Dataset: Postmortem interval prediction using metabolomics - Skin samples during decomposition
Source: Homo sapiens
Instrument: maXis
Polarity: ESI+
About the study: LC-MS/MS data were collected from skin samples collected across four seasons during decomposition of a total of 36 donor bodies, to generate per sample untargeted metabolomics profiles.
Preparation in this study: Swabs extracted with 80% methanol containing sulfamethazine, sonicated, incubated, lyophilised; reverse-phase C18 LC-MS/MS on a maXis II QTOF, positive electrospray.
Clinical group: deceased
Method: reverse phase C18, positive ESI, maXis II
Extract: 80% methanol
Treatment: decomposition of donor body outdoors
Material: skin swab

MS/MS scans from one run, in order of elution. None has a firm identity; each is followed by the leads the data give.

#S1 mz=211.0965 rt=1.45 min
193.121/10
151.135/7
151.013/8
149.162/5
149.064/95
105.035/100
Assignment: Ion formula C11H15O4+; adduct and structure open. This scan alone may not settle the call.

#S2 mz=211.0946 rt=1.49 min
211.094/16 precursor
194.095/8
167.070/7 C9H11O3+ loss of C2H4O
151.097/3
149.059/100 C9H9O2+ (piece *CCOC(=O)c1ccccc1)
111.119/8
109.102/8 C8H13+
106.033/9
105.029/46
Assignment: [M+H]+ of C11H14O4, probably 2-(2-Hydroxyethoxy)ethyl benzoate, O=C(OCCOCCO)c1ccccc1. Class: Benzene and substituted derivatives. (p = 0.74).
Structure candidates for C11H14O4 [M+H]+, most likely first: 2-(2-Hydroxyethoxy)ethyl benzoate, O=C(OCCOCCO)c1ccccc1 (0.74); not listed (0.26)

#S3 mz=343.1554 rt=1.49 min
325.851/1
279.071/6
223.211/4
184.876/1
184.107/6
184.068/3
183.098/36
183.053/2
164.201/1
164.077/8
163.075/100 C10H11O2+
163.035/13
160.990/3
149.060/3
105.033/17 C7H5O+
105.014/3
Assignment: [M+H]+ of C20H22O5; a weak lead is Di(propylene glycol) dibenzoate, CC(COCC(C)OC(=O)c1ccccc1)OC(=O)c1ccccc1 or something close to it. (p = 0.60).
Structure candidates for C20H22O5 [M+H]+, most likely first: Di(propylene glycol) dibenzoate, CC(COCC(C)OC(=O)c1ccccc1)OC(=O)c1ccccc1 (0.30); 2-(2-benzoyloxypropoxy)propyl benzoate, CC(COC(=O)c1ccccc1)OCC(C)OC(=O)c1ccccc1 (0.20); 3-(3-benzoyloxypropoxy)propyl benzoate, O=C(OCCCOCCCOC(=O)c1ccccc1)c1ccccc1 (0.10); 3-(2-benzoyloxypropoxy)propyl benzoate, CC(COCCCOC(=O)c1ccccc1)OC(=O)c1ccccc1 (0.04); not listed (0.36)

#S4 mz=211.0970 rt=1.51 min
207.056/16
205.017/23
193.121/16
186.960/15
150.061/17
149.059/100 C9H9O2+ (piece *CCOC(=O)c1ccccc1)
106.040/14
105.035/72 C7H5O+ benzoyl
99.038/10
Assignment: [M+H]+ of C11H14O4, probably 2-(2-Hydroxyethoxy)ethyl benzoate, O=C(OCCOCCO)c1ccccc1. Class: Benzene and substituted derivatives. This scan alone may not settle the call. (p = 0.76).
Structure candidates for C11H14O4 [M+H]+, most likely first: 2-(2-Hydroxyethoxy)ethyl benzoate, O=C(OCCOCCO)c1ccccc1 (0.76); not listed (0.24)

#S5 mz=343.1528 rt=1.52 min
283.005/2
281.125/2
264.067/4
254.201/1
239.002/3
223.098/4
209.045/3
183.101/18 C10H15O3+
183.045/3
181.080/6
164.071/10
163.075/100 C10H11O2+
138.067/4
125.030/4
105.037/26
99.042/3
91.046/4
Assignment: Tentatively Di(propylene glycol) dibenzoate, CC(COCC(C)OC(=O)c1ccccc1)OC(=O)c1ccccc1 (C20H22O5, [M+H]+). Class: Benzene and substituted derivatives. (p = 0.56).
Structure candidates for C20H22O5 [M+H]+, most likely first: Di(propylene glycol) dibenzoate, CC(COCC(C)OC(=O)c1ccccc1)OC(=O)c1ccccc1 (0.56); 2-(2-benzoyloxypropoxy)propyl benzoate, CC(COC(=O)c1ccccc1)OCC(C)OC(=O)c1ccccc1 (0.20); 3-(3-benzoyloxypropoxy)propyl benzoate, O=C(OCCCOCCCOC(=O)c1ccccc1)c1ccccc1 (0.06); 2-(1-benzoyloxypropan-2-yloxy)propyl benzoate, CC(COC(=O)c1ccccc1)OC(C)COC(=O)c1ccccc1 (0.06); not listed (0.12)

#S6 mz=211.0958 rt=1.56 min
211.099/25
208.011/9
198.939/3
197.001/7
193.126/5
193.082/7
188.055/10
178.997/3
169.091/6
167.058/10
150.062/11
149.061/100 C9H9O2+ (piece *CCOC(=O)c1ccccc1)
127.003/7 C5H3O4+ loss of C6H12
125.092/9
125.054/6
106.035/10
105.039/27
Assignment: [M+H]+ of C11H14O4, probably 2-(2-Hydroxyethoxy)ethyl benzoate, O=C(OCCOCCO)c1ccccc1. Class: Benzene and substituted derivatives. This scan alone may not settle the call. (p = 0.76).
Structure candidates for C11H14O4 [M+H]+, most likely first: 2-(2-Hydroxyethoxy)ethyl benzoate, O=C(OCCOCCO)c1ccccc1 (0.76); not listed (0.24)

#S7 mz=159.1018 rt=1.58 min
159.103/29 precursor
142.093/24
141.091/100 C8H13O2+ loss of H2O
123.077/23
113.102/12
113.093/10
111.077/15
99.082/25 C6H11O+ loss of C2H4O2
97.064/14 C6H9O+ loss of C2H6O2
97.044/24
Assignment: Likely formula C8H14O3 ([M+H]+, ion C8H15O3+). This scan alone may not settle the call. (p = 0.83)

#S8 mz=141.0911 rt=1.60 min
141.092/100 precursor
125.079/15
124.081/15
123.082/8 C8H11O+ loss of H2O
97.064/49 C6H9O+ loss of C2H4O
95.075/15
Assignment: Likely formula C8H12O2 ([M+H]+, ion C8H13O2+). (p = 0.72).
Structure candidates for C8H12O2 [M+H]+, most likely first: 1,4-dioxaspiro[4.5]dec-7-ene, C1=CCC2(CC1)OCCO2 (0.05); 2-(cyclopenten-1-yl)-1,3-dioxolane, C1=C(C2OCCO2)CCC1 (0.04); 1,4-dioxaspiro[4.5]dec-6-ene, C1=CC2(CCC1)OCCO2 (0.04); not listed (0.87)
